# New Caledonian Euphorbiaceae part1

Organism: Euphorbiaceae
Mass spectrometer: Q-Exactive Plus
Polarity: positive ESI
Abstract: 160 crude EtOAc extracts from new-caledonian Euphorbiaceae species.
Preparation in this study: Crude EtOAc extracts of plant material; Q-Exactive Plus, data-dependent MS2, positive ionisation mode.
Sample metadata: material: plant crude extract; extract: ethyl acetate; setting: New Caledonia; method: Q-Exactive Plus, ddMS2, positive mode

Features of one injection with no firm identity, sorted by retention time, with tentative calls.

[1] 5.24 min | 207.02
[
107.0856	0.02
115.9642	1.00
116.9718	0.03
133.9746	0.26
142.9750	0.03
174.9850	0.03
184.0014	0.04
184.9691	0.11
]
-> Reads as inorganic or metal-containing ion. This scan alone may not settle the call.

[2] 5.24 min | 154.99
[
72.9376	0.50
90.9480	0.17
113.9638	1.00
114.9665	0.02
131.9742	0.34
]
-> Reads as inorganic or metal-containing ion.

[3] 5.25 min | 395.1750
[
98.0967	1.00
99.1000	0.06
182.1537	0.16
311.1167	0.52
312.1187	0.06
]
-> Fragments with one fitting formula: 98.0967 C6H12N+.

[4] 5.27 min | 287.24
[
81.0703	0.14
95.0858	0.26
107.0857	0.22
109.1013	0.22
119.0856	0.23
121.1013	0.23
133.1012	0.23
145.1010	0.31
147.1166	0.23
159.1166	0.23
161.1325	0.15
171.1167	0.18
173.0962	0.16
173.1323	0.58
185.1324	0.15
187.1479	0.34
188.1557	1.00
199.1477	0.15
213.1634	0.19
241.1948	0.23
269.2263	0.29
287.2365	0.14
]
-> Fragments with one fitting formula: 81.0703 C6H9+.

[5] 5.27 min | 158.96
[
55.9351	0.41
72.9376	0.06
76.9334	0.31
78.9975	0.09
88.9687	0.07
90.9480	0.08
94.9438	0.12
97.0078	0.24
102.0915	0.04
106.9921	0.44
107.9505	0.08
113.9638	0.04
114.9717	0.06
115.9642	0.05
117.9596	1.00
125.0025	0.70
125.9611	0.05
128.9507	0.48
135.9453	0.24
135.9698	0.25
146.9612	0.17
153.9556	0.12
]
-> Probably not a sample metabolite as such: calcium adduct ion, CaC4H2NO2Na+.

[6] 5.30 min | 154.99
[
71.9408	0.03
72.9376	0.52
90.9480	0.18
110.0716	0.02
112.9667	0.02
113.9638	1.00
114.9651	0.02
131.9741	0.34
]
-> Reads as inorganic or metal-containing ion.

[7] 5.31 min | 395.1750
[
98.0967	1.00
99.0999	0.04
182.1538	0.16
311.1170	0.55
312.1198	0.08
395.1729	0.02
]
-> Fragments with one fitting formula: 98.0967 C6H12N+.

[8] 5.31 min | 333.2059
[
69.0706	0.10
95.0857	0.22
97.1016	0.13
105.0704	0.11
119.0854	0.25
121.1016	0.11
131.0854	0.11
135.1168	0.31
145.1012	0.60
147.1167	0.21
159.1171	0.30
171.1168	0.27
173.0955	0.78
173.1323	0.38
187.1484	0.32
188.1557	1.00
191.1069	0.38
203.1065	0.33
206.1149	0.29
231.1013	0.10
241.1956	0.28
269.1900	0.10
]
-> Fragments with one fitting formula: 173.1323 C13H17+, 171.1168 C13H15+, 159.1171 C12H15+, 147.1167 C11H15+, 145.1012 C11H13+, 131.0854 C10H11+, 119.0854 C9H11+, 105.0704 C8H9+, 97.1016 C7H13+, 95.0857 C7H11+.
